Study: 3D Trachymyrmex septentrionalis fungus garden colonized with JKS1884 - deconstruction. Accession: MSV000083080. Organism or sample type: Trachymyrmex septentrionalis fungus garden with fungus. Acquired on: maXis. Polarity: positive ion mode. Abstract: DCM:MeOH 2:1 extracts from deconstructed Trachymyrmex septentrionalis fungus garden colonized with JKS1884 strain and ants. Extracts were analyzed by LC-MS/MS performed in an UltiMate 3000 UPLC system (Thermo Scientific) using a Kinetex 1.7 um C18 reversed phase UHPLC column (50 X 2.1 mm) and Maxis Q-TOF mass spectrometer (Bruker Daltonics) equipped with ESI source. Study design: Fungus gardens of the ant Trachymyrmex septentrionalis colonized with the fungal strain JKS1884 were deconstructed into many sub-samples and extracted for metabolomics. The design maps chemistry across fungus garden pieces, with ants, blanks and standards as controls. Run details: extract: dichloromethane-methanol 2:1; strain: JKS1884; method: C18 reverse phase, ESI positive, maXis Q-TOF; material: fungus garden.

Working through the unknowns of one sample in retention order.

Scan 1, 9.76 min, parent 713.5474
713.5485; 39 [C46H74NaO4+ (precursor)]
695.5356; 3
669.4377; 2
435.3185; 3
434.3102; 38
433.3067; 100 [C28H42NaO2+]
ID: Best ion formula, uncertain: C46H74NaO4+. Likely class: Steroids and steroid derivatives.
Chance of each structure for C46H74O4 [M+Na]+: 30% CCCCCC=CCC=CCCCCCCCC(=O)OC1CCC2(C)C3CCC4(C)C(C(C)C=CC(C)C(C)C)CCC4C34C=CC2(C1)OO4; 6% Erinarol B, CCCCCC=CCC=CCCCCCCCC(=O)OC1C2=C3CCC(C(C)C=CC(C)C(C)C)C3(C)CCC2C2(C)CCC(O)CC23OC13; 3% CCCCCC=CCC=CCCCCCCCC(=O)OC1CCC2(C)C3CCC4(C)C(CCC4C(C)C=CC(C)C(C)C)C3=CC(=O)C2(O)C1 (in silico); 61% something else

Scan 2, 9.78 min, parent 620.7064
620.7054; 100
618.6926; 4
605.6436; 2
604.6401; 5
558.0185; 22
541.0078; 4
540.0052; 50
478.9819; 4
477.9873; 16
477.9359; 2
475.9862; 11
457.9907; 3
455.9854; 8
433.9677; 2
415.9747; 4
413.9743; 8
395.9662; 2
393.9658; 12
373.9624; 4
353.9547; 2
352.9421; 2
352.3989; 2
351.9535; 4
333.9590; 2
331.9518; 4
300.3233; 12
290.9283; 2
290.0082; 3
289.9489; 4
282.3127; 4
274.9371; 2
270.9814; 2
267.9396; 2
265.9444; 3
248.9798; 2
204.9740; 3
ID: Likely inorganic or metal-containing ion.

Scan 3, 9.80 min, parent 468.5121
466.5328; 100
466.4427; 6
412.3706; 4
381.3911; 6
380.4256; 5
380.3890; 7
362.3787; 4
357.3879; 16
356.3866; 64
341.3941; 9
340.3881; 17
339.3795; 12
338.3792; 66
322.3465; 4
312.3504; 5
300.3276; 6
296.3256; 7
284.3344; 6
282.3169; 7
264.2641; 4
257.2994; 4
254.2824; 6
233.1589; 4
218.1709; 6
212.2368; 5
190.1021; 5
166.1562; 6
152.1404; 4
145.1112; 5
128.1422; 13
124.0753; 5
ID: Best ion formula, uncertain: C31H66NO+.

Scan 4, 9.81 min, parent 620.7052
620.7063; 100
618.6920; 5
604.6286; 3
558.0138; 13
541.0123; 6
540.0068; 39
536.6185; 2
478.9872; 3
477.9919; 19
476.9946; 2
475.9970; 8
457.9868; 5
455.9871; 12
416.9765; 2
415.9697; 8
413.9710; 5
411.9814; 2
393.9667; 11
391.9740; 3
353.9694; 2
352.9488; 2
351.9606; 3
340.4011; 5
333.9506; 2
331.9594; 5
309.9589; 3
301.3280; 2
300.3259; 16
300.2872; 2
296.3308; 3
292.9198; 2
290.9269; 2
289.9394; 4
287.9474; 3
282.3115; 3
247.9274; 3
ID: Likely inorganic or metal-containing ion.

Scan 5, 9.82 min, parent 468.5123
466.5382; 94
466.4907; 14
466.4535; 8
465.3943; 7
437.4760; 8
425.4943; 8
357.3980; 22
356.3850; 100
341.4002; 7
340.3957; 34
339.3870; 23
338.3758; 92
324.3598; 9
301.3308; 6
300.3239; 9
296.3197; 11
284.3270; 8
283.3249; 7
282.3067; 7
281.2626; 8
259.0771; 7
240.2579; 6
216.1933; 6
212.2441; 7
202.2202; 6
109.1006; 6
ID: Best ion formula, uncertain: C31H66NO+. This spectrum alone may not be enough to confirm it.

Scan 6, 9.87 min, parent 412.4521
412.4538; 12 [C27H58NO+ (precursor)]
410.4674; 100
396.4149; 5
394.4414; 10 [C27H56N+ loss of H2O]
342.9979; 6
340.3862; 5
338.1187; 6
326.3846; 7
323.3466; 5
301.3238; 18
300.3250; 66 [C19H42NO+]
300.2870; 6
299.3490; 6
295.2989; 10
284.3310; 29 [C19H42N+]
283.3138; 15
282.3159; 50 [C19H40N+]
272.2587; 6
268.2993; 9 [C18H38N+]
240.2730; 5
212.2350; 13
184.2043; 9
175.1482; 8
174.1844; 6
163.1557; 6
ID: Best ion formula, uncertain: C27H58NO+. A better scan would help confirm this.

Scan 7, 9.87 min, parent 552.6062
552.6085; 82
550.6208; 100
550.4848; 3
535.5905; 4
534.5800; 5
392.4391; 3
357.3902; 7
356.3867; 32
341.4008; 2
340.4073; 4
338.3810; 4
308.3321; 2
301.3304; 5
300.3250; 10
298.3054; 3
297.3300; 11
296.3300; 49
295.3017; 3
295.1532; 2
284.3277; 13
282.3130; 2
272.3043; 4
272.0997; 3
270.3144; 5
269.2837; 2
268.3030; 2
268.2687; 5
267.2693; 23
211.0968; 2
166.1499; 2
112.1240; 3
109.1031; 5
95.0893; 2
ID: Best ion formula, uncertain: C37H78NO+.

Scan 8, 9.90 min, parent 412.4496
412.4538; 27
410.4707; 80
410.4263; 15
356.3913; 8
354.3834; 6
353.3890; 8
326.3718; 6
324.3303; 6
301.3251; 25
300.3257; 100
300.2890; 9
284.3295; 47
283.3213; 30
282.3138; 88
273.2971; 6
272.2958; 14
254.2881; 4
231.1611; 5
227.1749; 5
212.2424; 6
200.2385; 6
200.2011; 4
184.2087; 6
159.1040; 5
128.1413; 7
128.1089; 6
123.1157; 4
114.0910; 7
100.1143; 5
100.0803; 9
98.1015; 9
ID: The ion is C27H58NO+. A better scan would help confirm this.

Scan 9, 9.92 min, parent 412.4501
412.4549; 14 [C27H58NO+ (precursor)]
410.4715; 75
409.4497; 3
394.4354; 6
392.4192; 3
368.3564; 3
353.3638; 3
352.3979; 3
352.3541; 3
340.3572; 10 [C22H46NO+ loss of C5H12]
338.3557; 3
324.3730; 3
324.3239; 4
310.3457; 3
302.3438; 3
301.3269; 11
300.3264; 100 [C19H42NO+]
296.3329; 3
285.3271; 5
284.3274; 28
283.3175; 16
282.3145; 97 [C19H40N+]
254.2962; 5
227.2479; 3
226.2514; 5
217.1912; 3
215.2577; 3
170.1861; 6
161.1310; 3
128.1458; 4
103.1338; 3
100.1129; 3
99.0513; 5
ID: Likely formula C27H58NO ([M]+, ion C27H58NO+). Likely class: Organonitrogen compounds. A better scan would help confirm this.

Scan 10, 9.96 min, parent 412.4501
412.4508; 17 [C27H58NO+ (precursor)]
410.4712; 34
352.4027; 2
350.3716; 3
340.3938; 2
340.3545; 6
340.3192; 2
325.3604; 2
312.3533; 2
301.3285; 15
300.3256; 82 [C19H42NO+]
285.3358; 6
284.3316; 24 [C19H42N+]
284.2866; 3
283.3225; 14
282.3155; 100 [C19H40N+]
269.2957; 2
254.2833; 4 [C17H36N+]
226.2513; 2
212.2363; 2
198.2181; 3
156.1862; 2
142.1605; 2
123.0843; 2
113.0896; 2
ID: Best ion formula, uncertain: C27H58NO+.

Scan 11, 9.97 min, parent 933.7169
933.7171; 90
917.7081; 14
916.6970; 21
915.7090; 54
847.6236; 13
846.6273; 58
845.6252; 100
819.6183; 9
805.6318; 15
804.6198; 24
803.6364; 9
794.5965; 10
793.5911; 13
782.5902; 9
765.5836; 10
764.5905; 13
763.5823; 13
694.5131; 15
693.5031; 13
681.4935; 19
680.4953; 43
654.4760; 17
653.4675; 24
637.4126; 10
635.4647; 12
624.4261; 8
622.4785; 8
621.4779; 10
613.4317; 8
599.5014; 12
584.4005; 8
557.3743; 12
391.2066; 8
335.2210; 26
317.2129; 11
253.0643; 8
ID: Neutral losses: NH3 to 916.6970, H2O to 915.7090.

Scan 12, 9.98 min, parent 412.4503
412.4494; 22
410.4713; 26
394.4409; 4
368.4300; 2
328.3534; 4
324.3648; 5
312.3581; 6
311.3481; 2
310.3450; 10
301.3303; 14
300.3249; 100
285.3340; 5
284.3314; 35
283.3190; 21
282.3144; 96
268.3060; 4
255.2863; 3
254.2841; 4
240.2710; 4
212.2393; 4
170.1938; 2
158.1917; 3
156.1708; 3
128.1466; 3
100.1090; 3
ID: The ion is C27H58NO+. A better scan would help confirm this.

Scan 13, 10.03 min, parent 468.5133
468.5145; 27 [C31H66NO+ (precursor)]
466.5369; 50
466.4234; 23
465.4236; 21
465.3844; 4
448.4478; 3
424.4958; 3
367.2520; 3
357.3903; 19
356.3880; 100 [C23H50NO+]
352.3940; 4
350.3666; 3
341.4009; 8
340.3936; 46 [C23H50N+]
339.3807; 40
338.3773; 94 [C23H48N+]
324.3647; 4 [C22H46N+]
300.3233; 4
298.2456; 5
296.3297; 5
282.3141; 4
267.1223; 3
256.2632; 3
240.2671; 4
230.2463; 3
226.2562; 6
215.2549; 3
214.2524; 3
212.2272; 5
184.2012; 3
177.0920; 3
156.1669; 3
128.1490; 3
114.1311; 7
110.1069; 3
100.0774; 3
ID: Best ion formula, uncertain: C31H66NO+.

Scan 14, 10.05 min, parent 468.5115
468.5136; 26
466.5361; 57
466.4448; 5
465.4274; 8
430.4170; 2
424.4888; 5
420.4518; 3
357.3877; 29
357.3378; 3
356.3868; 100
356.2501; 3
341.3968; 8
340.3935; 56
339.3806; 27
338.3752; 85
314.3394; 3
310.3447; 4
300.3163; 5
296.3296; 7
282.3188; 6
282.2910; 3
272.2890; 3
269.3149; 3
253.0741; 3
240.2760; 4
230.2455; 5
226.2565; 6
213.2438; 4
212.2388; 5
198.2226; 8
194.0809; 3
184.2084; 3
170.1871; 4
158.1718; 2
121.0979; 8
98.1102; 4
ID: Best ion formula, uncertain: C31H66NO+.

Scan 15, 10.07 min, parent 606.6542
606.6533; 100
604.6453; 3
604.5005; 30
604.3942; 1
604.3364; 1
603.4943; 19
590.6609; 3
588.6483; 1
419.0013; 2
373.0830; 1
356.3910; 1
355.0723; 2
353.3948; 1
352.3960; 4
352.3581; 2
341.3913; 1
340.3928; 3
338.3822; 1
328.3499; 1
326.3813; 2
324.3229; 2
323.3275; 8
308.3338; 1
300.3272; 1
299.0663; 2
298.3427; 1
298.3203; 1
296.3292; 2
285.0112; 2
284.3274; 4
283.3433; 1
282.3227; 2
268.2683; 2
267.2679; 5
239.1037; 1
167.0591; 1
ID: Likely siloxane background ion. A better scan would help confirm this.
